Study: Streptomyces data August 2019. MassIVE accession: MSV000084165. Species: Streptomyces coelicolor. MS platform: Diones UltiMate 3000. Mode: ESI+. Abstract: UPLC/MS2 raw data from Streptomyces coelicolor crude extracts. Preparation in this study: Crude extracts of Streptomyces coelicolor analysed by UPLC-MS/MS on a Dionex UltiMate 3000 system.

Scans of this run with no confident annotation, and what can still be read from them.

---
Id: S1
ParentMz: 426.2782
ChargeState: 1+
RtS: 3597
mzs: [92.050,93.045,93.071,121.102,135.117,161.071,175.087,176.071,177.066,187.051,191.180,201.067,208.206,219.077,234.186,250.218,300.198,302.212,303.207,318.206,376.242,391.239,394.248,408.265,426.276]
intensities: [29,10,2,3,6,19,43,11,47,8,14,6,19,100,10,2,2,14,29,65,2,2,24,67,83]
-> Small ions: 93.045 C5H5N2+, 92.050 C6H6N+.

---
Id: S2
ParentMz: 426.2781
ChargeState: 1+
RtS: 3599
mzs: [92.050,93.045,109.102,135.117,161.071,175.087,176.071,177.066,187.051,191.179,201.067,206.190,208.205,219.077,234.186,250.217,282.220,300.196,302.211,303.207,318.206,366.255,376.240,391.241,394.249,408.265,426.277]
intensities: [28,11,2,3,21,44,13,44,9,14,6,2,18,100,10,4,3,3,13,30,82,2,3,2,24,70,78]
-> Small ions: 93.045 C5H5N2+, 92.050 C6H6N+.

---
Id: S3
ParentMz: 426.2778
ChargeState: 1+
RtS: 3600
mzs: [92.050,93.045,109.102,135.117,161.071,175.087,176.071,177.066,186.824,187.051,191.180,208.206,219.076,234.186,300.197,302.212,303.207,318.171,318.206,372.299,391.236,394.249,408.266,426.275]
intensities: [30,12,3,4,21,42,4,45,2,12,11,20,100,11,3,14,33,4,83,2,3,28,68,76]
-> Small ions: 93.045 C5H5N2+, 92.050 C6H6N+.

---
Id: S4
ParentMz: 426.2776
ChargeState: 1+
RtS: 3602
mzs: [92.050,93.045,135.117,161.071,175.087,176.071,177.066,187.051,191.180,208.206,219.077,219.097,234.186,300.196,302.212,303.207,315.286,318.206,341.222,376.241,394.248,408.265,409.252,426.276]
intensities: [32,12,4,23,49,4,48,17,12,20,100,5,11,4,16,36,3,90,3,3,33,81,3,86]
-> Ion formula probably C25H36N3O3+. This spectrum alone may not be enough to confirm it.

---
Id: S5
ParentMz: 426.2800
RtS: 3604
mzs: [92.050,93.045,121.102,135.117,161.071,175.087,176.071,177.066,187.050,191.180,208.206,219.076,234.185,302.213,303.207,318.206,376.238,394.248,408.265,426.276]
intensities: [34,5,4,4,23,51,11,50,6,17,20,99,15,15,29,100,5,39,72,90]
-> Small ions: 93.045 C5H5N2+, 92.050 C6H6N+.

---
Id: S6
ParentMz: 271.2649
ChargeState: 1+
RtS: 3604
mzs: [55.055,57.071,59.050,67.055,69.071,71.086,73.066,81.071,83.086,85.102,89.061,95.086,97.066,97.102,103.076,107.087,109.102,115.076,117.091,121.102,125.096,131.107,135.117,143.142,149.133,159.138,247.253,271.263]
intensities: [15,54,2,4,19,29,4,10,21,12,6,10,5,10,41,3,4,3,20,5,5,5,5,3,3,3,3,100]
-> Small ions: 131.107 C7H15O2+, 117.091 C6H13O2+, 115.076 C6H11O2+, 103.076 C5H11O2+, 97.102 C7H13+, 89.061 C4H9O2+, 85.102 C6H13+, 83.086 C6H11+, 73.066 C4H9O+, 71.086 C5H11+, 67.055 C5H7+.

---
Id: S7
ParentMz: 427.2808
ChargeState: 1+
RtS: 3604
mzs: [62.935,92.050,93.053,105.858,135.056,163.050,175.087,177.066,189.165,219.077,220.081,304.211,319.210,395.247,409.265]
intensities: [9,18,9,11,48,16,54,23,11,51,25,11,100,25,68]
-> Small ions: 135.056 C7H7N2O+, 92.050 C6H6N+.

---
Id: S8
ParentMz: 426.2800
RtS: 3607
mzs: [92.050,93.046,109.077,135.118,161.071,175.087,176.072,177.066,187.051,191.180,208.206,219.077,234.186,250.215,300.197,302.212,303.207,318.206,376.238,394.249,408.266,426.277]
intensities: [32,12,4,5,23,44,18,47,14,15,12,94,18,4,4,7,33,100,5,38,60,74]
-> Small ions: 93.046 C5H5N2+, 92.050 C6H6N+.

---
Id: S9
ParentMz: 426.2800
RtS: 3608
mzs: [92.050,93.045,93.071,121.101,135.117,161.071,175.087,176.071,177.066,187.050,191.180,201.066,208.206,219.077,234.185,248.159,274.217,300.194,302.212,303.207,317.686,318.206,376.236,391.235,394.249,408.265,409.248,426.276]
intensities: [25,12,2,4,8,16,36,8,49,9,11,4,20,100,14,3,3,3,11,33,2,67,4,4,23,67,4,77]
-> Small ions: 135.117 C10H15+, 93.045 C5H5N2+, 92.050 C6H6N+.

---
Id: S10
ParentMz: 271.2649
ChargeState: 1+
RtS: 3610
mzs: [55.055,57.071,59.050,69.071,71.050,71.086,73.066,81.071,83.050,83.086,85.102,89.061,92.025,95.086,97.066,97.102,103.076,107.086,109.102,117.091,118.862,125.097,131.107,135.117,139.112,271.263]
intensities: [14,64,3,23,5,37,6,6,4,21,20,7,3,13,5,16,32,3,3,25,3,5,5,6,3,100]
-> Small ions: 131.107 C7H15O2+, 117.091 C6H13O2+, 103.076 C5H11O2+, 97.102 C7H13+, 89.061 C4H9O2+, 85.102 C6H13+, 83.086 C6H11+, 73.066 C4H9O+, 71.086 C5H11+, 71.050 C4H7O+.

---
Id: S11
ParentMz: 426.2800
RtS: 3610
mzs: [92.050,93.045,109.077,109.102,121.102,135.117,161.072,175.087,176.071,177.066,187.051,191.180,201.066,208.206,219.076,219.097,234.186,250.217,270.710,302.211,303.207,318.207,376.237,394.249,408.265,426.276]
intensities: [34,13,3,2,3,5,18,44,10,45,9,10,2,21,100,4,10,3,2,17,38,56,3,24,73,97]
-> Small ions: 161.072 C9H9N2O+, 93.045 C5H5N2+, 92.050 C6H6N+.

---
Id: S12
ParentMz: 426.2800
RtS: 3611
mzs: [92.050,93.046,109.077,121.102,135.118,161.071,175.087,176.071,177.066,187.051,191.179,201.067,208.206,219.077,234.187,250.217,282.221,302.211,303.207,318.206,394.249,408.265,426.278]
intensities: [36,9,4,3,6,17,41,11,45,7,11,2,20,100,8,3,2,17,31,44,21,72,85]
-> Small ions: 135.118 C10H15+, 93.046 C5H5N2+, 92.050 C6H6N+.

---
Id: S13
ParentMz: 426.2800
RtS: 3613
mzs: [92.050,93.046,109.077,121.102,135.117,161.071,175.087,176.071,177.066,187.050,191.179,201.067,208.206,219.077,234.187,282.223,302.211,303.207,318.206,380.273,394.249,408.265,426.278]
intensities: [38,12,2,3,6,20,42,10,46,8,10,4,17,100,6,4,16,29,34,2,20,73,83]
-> Small ions: 135.117 C10H15+, 93.046 C5H5N2+, 92.050 C6H6N+.

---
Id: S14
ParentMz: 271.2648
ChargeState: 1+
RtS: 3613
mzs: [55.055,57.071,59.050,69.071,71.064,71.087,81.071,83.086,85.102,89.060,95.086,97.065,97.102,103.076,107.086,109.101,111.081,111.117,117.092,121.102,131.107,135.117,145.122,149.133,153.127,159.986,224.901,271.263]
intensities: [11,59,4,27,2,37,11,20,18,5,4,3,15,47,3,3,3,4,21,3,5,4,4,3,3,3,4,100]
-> Small ions: 131.107 C7H15O2+, 117.092 C6H13O2+, 111.117 C8H15+, 103.076 C5H11O2+, 97.102 C7H13+, 89.060 C4H9O2+, 85.102 C6H13+, 83.086 C6H11+.

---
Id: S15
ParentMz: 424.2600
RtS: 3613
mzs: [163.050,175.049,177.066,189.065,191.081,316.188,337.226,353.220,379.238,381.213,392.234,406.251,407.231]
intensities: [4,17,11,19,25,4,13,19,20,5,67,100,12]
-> Mass differences fit H2O to 406.251, CH4O to 392.234, CH3NO to 379.238.

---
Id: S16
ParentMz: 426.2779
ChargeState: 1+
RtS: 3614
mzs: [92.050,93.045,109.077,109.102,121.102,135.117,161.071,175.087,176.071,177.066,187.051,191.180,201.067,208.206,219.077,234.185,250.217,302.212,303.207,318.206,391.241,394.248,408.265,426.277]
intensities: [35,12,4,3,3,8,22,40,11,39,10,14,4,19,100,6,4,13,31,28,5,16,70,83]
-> Small ions: 93.045 C5H5N2+, 92.050 C6H6N+.

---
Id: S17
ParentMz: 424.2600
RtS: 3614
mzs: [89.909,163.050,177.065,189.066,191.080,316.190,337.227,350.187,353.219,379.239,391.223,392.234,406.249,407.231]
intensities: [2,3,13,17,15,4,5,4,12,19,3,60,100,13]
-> Tentative formulas, best first: C23H35N3NaO3+ (69% of fragment height). Mass differences fit H2O to 406.249, CH4O to 392.234, CH3NO to 379.239.

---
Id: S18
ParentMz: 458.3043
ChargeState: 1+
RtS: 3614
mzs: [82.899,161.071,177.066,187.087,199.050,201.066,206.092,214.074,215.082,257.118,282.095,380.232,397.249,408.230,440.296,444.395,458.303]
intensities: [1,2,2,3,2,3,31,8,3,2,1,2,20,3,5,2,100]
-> Ion formula probably C26H40N3O4+. This spectrum alone may not be enough to confirm it.

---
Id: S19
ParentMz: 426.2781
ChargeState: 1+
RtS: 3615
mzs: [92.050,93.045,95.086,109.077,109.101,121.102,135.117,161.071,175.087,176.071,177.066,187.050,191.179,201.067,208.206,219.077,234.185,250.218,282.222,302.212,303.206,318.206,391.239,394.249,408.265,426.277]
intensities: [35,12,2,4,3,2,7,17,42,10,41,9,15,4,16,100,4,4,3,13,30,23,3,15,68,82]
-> Small ions: 93.045 C5H5N2+, 92.050 C6H6N+.
